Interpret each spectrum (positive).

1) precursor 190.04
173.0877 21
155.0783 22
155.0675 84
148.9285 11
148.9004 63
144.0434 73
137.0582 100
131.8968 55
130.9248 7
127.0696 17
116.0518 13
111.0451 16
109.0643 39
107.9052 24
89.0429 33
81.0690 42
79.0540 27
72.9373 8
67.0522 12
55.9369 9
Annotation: Reads as inorganic or metal-containing ion. This scan alone may not settle the call. Retention time: 262 s.

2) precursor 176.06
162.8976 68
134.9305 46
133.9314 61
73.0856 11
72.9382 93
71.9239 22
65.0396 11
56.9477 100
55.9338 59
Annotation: Reads as inorganic or metal-containing ion. This scan alone may not settle the call. Retention time: 262 s.

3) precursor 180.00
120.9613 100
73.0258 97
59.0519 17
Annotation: Reads as inorganic or metal-containing ion. This scan alone may not settle the call. Retention time: 261 s.

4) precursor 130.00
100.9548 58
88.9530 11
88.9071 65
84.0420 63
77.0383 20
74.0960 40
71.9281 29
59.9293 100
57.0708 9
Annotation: Reads as inorganic or metal-containing ion. Retention time: 261 s.

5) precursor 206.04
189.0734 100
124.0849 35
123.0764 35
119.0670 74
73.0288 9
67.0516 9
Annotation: Reads as inorganic or metal-containing ion. This scan alone may not settle the call. Retention time: 262 s.

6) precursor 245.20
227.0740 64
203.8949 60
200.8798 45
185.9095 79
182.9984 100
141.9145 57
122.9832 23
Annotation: Reads as inorganic or metal-containing ion. This scan alone may not settle the call. Retention time: 261 s.

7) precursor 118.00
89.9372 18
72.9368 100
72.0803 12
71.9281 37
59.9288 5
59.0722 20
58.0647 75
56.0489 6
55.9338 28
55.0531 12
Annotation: Reads as inorganic or metal-containing ion. Retention time: 263 s.

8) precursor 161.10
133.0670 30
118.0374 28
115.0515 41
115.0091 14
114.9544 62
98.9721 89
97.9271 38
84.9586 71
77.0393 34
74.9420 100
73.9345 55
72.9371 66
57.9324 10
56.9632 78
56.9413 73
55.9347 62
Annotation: Reads as inorganic or metal-containing ion. This scan alone may not settle the call. Retention time: 263 s.

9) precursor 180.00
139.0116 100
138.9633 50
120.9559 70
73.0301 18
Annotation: Reads as inorganic or metal-containing ion. This scan alone may not settle the call. Retention time: 263 s.

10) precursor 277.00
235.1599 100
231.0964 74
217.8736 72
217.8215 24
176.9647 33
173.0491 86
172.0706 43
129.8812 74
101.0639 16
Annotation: Reads as inorganic or metal-containing ion. This scan alone may not settle the call. Retention time: 263 s.

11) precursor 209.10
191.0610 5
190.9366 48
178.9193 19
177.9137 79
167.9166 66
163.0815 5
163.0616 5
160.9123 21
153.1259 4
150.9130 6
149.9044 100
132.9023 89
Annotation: Reads as inorganic or metal-containing ion. Retention time: 264 s.

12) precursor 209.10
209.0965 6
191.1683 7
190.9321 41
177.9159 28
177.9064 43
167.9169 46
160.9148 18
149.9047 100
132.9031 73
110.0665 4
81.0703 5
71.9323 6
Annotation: Reads as inorganic or metal-containing ion. Retention time: 261 s.

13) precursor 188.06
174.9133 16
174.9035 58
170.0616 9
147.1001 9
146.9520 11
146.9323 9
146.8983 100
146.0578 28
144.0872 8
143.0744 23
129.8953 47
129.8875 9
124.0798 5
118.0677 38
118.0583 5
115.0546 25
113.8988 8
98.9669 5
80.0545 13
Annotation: Reads as inorganic or metal-containing ion. This scan alone may not settle the call. Retention time: 262 s.

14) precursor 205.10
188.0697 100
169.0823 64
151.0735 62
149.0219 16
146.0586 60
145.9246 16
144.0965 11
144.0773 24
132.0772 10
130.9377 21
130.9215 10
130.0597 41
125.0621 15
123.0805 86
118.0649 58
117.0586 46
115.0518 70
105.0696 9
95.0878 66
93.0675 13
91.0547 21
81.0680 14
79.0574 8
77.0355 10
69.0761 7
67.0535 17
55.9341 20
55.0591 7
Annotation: Reads as inorganic or metal-containing ion. This scan alone may not settle the call. Retention time: 263 s.

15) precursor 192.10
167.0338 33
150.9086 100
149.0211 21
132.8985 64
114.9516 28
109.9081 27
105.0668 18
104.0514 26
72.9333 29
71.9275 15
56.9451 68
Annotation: Reads as inorganic or metal-containing ion. This scan alone may not settle the call. Retention time: 262 s.

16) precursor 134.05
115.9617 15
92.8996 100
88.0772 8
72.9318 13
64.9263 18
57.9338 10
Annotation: Reads as inorganic or metal-containing ion. Retention time: 262 s.

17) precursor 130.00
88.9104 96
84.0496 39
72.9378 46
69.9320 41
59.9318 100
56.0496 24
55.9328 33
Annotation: Reads as inorganic or metal-containing ion. This scan alone may not settle the call. Retention time: 263 s.

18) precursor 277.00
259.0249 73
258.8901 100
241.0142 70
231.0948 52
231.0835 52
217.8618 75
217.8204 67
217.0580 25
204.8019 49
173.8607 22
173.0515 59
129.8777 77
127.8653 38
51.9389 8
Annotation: Reads as inorganic or metal-containing ion. This scan alone may not settle the call. Retention time: 261 s.

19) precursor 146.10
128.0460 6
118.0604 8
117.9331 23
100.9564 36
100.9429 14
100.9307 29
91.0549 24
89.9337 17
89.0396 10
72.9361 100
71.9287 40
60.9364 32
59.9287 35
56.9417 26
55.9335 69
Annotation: Reads as inorganic or metal-containing ion. Retention time: 262 s.

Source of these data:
Organism or sample type: Mus musculus
Mass spectrometer: ABI Sciex 5600 TripleTOF
Genotype: wild type
Treatment: PCB126
Material: serum
This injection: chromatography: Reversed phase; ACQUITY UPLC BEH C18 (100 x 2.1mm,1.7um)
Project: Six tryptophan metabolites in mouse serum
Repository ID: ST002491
